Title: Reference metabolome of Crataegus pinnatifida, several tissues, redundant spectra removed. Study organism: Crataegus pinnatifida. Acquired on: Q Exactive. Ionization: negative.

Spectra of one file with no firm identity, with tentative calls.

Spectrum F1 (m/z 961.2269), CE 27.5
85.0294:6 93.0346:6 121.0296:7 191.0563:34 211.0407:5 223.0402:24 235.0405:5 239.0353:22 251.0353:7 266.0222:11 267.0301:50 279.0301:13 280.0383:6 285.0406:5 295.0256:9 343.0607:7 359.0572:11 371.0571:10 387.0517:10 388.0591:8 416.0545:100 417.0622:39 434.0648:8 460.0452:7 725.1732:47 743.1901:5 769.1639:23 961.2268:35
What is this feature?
Small ions: 93.0346 C6H5O-, 85.0294 C4H5O2-.

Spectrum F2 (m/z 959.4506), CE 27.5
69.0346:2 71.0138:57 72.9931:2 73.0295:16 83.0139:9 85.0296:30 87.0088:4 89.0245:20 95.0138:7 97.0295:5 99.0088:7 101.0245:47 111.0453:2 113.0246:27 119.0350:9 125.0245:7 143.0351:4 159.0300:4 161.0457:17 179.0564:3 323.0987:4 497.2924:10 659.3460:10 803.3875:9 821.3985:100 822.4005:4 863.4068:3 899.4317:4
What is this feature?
[M+CH3COO]- of C44H68O19; probably COC1CC(OC2CCC3(C)C(CCC4C3CCC3(C)C(C5=CC(=O)OC5)C(OC(C)=O)CC43O)C2)OC(C)C1OC1OC(COC2OC(CO)C(O)C(O)C2O)C(O)C(O)C1O or a near isomer. Likely class: Steroids and steroid derivatives.
Assigned peaks: 899.4317 = C44H67O19-; 821.3985 = C42H61O16-; 659.3460 = C36H51O11-; 497.2924 = C30H41O6-; 161.0457 = C6H9O5-; 143.0351 = C6H7O4-; 125.0245 = C6H5O3-; 119.0350 = C4H7O4-; 113.0246 = C5H5O3-; 101.0245 = C4H5O3-; 99.0088 = C4H3O3-; 97.0295 = C5H5O2-; 95.0138 = C5H3O2-; 89.0245 = C3H5O3-; 85.0296 = C4H5O2-; 83.0139 = C4H3O2-; 73.0295 = C3H5O2-; 71.0138 = C3H3O2-

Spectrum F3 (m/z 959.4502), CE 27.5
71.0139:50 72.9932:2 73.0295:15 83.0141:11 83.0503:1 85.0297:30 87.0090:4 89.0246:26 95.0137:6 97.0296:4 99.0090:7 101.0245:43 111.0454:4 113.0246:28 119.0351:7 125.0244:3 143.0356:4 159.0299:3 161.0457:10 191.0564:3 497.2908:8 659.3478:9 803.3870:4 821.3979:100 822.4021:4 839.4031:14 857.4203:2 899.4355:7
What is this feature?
[M+CH3COO]- of C44H68O19; probably COC1CC(OC2CCC3(C)C(CCC4C3CCC3(C)C(C5=CC(=O)OC5)C(OC(C)=O)CC43O)C2)OC(C)C1OC1OC(COC2OC(CO)C(O)C(O)C2O)C(O)C(O)C1O or a near isomer. Likely class: Steroids and steroid derivatives.
Assigned peaks: 821.3979 = C42H61O16-; 659.3478 = C29H55O16-; 497.2908 = C30H41O6-; 161.0457 = C6H9O5-; 119.0351 = C4H7O4-; 113.0246 = C5H5O3-; 101.0245 = C4H5O3-; 99.0090 = C4H3O3-; 95.0137 = C5H3O2-; 89.0246 = C3H5O3-; 85.0297 = C4H5O2-; 83.0141 = C4H3O2-; 73.0295 = C3H5O2-; 71.0139 = C3H3O2-

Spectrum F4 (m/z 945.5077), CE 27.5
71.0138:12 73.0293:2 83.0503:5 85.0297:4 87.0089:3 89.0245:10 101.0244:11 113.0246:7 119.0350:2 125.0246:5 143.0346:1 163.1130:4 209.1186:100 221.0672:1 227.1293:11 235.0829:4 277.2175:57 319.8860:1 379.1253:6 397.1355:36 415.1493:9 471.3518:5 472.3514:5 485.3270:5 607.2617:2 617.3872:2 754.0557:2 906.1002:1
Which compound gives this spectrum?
Small ions: 113.0246 C5H5O3-, 101.0244 C4H5O3-, 89.0245 C3H5O3-, 83.0503 C5H7O-, 71.0138 C3H3O2-.

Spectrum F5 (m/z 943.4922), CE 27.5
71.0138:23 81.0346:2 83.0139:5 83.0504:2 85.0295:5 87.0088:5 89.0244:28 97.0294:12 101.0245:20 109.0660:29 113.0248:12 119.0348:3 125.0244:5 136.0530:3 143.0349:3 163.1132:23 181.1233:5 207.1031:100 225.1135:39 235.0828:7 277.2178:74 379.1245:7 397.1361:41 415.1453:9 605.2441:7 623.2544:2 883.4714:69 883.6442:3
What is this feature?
Tentative composition C47H75O19-.
Assigned peaks: 883.4714 = C45H71O17-; 605.2441 = C27H41O15-; 415.1453 = C15H27O13-; 397.1361 = C15H25O12-; 379.1245 = C15H23O11-; 277.2178 = C18H29O2-; 235.0828 = C9H15O7-; 225.1135 = C12H17O4-; 207.1031 = C12H15O3-; 181.1233 = C11H17O2-; 163.1132 = C11H15O-; 125.0244 = C6H5O3-; 113.0248 = C5H5O3-; 109.0660 = C7H9O-; 101.0245 = C4H5O3-; 97.0294 = C5H5O2-; 89.0244 = C3H5O3-; 87.0088 = C3H3O3-; 85.0295 = C4H5O2-; 83.0139 = C4H3O2-; 71.0138 = C3H3O2-

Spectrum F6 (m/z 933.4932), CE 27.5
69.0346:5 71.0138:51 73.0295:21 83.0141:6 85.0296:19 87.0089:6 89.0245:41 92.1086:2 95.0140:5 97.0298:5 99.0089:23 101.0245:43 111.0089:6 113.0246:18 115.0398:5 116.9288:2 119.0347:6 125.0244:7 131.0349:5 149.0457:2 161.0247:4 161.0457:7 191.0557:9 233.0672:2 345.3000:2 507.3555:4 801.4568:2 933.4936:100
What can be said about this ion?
Likely formula C42H78O22 ([M-H]-, ion C42H77O22-).
Assigned peaks: 933.4936 = precursor; 507.3555 = C26H51O9-; 191.0557 = C7H11O6-; 161.0457 = C6H9O5-; 161.0247 = C9H5O3-; 149.0457 = C5H9O5-; 131.0349 = C5H7O4-; 125.0244 = C6H5O3-; 119.0347 = C4H7O4-; 115.0398 = C5H7O3-; 113.0246 = C5H5O3-; 111.0089 = C5H3O3-; 101.0245 = C4H5O3-; 99.0089 = C4H3O3-; 97.0298 = C5H5O2-; 95.0140 = C5H3O2-; 89.0245 = C3H5O3-; 87.0089 = C3H3O3-; 85.0296 = C4H5O2-; 83.0141 = C4H3O2-; 73.0295 = C3H5O2-; 71.0138 = C3H3O2-; 69.0346 = C4H5O-

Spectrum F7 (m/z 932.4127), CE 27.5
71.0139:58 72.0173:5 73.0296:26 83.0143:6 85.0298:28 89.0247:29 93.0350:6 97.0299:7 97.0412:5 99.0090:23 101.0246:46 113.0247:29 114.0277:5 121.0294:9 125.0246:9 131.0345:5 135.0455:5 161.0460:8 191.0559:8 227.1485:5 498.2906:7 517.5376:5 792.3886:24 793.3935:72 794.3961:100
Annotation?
Small ions: 161.0460 C6H9O5-, 125.0246 C6H5O3-, 113.0247 C5H5O3-, 101.0246 C4H5O3-, 99.0090 C4H3O3-, 97.0299 C5H5O2-, 93.0350 C6H5O-, 89.0247 C3H5O3-, 85.0298 C4H5O2-, 83.0143 C4H3O2-, 73.0296 C3H5O2-, 71.0139 C3H3O2-.

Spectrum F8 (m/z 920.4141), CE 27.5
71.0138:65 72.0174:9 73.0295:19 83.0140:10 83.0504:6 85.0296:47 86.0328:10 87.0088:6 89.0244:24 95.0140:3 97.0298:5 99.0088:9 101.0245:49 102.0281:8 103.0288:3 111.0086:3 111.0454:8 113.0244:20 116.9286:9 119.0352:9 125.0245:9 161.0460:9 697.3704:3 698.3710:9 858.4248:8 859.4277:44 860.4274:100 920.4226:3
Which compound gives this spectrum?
Small ions: 161.0460 C6H9O5-, 125.0245 C6H5O3-, 119.0352 C4H7O4-, 113.0244 C5H5O3-, 111.0454 C6H7O2-, 101.0245 C4H5O3-, 99.0088 C4H3O3-, 97.0298 C5H5O2-, 89.0244 C3H5O3-, 87.0088 C3H3O3-, 85.0296 C4H5O2-, 83.0504 C5H7O-, 83.0140 C4H3O2-, 73.0295 C3H5O2-, 71.0138 C3H3O2-.

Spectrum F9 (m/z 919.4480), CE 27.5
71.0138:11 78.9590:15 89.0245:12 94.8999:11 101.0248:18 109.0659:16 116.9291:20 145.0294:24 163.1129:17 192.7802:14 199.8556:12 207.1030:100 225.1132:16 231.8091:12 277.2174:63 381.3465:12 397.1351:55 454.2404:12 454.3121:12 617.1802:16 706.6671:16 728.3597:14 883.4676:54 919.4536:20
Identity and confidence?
Small ions: 163.1129 C11H15O-, 109.0659 C7H9O-, 101.0248 C4H5O3-, 89.0245 C3H5O3-, 71.0138 C3H3O2-.

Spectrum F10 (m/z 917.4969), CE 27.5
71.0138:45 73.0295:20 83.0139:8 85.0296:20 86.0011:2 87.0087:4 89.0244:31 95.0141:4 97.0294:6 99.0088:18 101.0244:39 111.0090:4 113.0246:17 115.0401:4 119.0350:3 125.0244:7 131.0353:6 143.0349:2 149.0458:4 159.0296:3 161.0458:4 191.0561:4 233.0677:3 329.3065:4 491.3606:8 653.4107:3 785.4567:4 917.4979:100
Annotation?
Small ions: 161.0458 C6H9O5-, 149.0458 C5H9O5-, 131.0353 C5H7O4-, 125.0244 C6H5O3-, 119.0350 C4H7O4-, 115.0401 C5H7O3-, 113.0246 C5H5O3-, 111.0090 C5H3O3-, 101.0244 C4H5O3-, 99.0088 C4H3O3-, 97.0294 C5H5O2-, 95.0141 C5H3O2-, 89.0244 C3H5O3-, 87.0087 C3H3O3-, 85.0296 C4H5O2-, 83.0139 C4H3O2-, 73.0295 C3H5O2-, 71.0138 C3H3O2-.

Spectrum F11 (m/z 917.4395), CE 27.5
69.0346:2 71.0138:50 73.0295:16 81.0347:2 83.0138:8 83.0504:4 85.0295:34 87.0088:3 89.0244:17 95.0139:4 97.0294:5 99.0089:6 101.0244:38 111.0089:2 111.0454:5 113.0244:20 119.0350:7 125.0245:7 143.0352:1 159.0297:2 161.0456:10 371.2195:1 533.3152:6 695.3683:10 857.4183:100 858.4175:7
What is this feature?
[M+CH3COO]- of C42H66O18; probably COC1CC(OC2CCC3(C)C(CCC4C3CCC3(C)C(C5=CC(=O)OC5)C(O)CC43O)C2)OC(C)C1OC1OC(COC2OC(CO)C(O)C(O)C2O)C(O)C(O)C1O or a near isomer.
Assigned peaks: 857.4183 = C42H65O18-; 161.0456 = C6H9O5-; 125.0245 = C6H5O3-; 119.0350 = C4H7O4-; 113.0244 = C5H5O3-; 111.0454 = C6H7O2-; 101.0244 = C4H5O3-; 99.0089 = C4H3O3-; 97.0294 = C5H5O2-; 89.0244 = C3H5O3-; 85.0295 = C4H5O2-; 83.0138 = C4H3O2-; 73.0295 = C3H5O2-; 71.0138 = C3H3O2-

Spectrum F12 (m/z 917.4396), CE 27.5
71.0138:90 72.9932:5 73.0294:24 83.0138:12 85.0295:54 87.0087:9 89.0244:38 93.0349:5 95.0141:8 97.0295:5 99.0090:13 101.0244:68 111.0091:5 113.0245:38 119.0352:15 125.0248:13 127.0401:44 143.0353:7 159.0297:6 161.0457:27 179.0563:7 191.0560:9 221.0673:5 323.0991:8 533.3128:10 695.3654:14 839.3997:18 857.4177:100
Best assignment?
[M+CH3COO]- of C42H66O18; probably COC1CC(OC2CCC3(C)C(CCC4C3CCC3(C)C(C5=CC(=O)OC5)C(O)CC43O)C2)OC(C)C1OC1OC(COC2OC(CO)C(O)C(O)C2O)C(O)C(O)C1O or a near isomer.
Assigned peaks: 857.4177 = C42H65O18-; 695.3654 = C36H55O13-; 533.3128 = C30H45O8-; 323.0991 = C12H19O10-; 221.0673 = C8H13O7-; 191.0560 = C7H11O6-; 179.0563 = C6H11O6-; 161.0457 = C6H9O5-; 159.0297 = C6H7O5-; 143.0353 = C6H7O4-; 127.0401 = C6H7O3-; 125.0248 = C6H5O3-; 119.0352 = C4H7O4-; 113.0245 = C5H5O3-; 111.0091 = C5H3O3-; 101.0244 = C4H5O3-; 99.0090 = C4H3O3-; 97.0295 = C5H5O2-; 95.0141 = C5H3O2-; 93.0349 = C6H5O-; 89.0244 = C3H5O3-; 87.0087 = C3H3O3-; 85.0295 = C4H5O2-; 83.0138 = C4H3O2-; 73.0294 = C3H5O2-; 72.9932 = C2HO3-; 71.0138 = C3H3O2-

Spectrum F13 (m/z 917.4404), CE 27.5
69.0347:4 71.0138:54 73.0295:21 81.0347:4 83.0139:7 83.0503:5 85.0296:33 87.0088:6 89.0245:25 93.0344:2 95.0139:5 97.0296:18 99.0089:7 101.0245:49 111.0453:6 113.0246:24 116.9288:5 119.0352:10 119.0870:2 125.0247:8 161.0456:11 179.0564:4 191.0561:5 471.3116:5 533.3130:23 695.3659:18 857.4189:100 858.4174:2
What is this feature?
[M+CH3COO]- of C42H66O18; probably COC1CC(OC2CCC3(C)C(CCC4C3CCC3(C)C(C5=CC(=O)OC5)C(O)CC43O)C2)OC(C)C1OC1OC(COC2OC(CO)C(O)C(O)C2O)C(O)C(O)C1O or a near isomer.
Assigned peaks: 857.4189 = C42H65O18-; 695.3659 = C36H55O13-; 533.3130 = C30H45O8-; 471.3116 = C29H43O5-; 191.0561 = C7H11O6-; 161.0456 = C6H9O5-; 125.0247 = C6H5O3-; 119.0352 = C4H7O4-; 113.0246 = C5H5O3-; 111.0453 = C6H7O2-; 101.0245 = C4H5O3-; 99.0089 = C4H3O3-; 97.0296 = C5H5O2-; 95.0139 = C5H3O2-; 89.0245 = C3H5O3-; 87.0088 = C3H3O3-; 85.0296 = C4H5O2-; 83.0503 = C5H7O-; 83.0139 = C4H3O2-; 73.0295 = C3H5O2-; 71.0138 = C3H3O2-

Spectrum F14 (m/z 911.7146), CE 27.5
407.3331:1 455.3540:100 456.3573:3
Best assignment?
Tentative composition C60H95O6-. Likely class: Prenol lipids.
Assigned peaks: 455.3540 = C30H47O3-

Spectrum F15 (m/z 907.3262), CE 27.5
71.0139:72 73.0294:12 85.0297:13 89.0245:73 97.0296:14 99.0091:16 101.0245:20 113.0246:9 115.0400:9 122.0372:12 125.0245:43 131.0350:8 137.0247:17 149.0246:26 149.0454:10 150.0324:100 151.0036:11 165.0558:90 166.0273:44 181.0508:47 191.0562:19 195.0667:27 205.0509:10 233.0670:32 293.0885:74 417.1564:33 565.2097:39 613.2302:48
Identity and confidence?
Small ions: 131.0350 C5H7O4-, 125.0245 C6H5O3-, 115.0400 C5H7O3-, 113.0246 C5H5O3-, 101.0245 C4H5O3-, 99.0091 C4H3O3-, 97.0296 C5H5O2-, 89.0245 C3H5O3-, 85.0297 C4H5O2-, 73.0294 C3H5O2-, 71.0139 C3H3O2-.
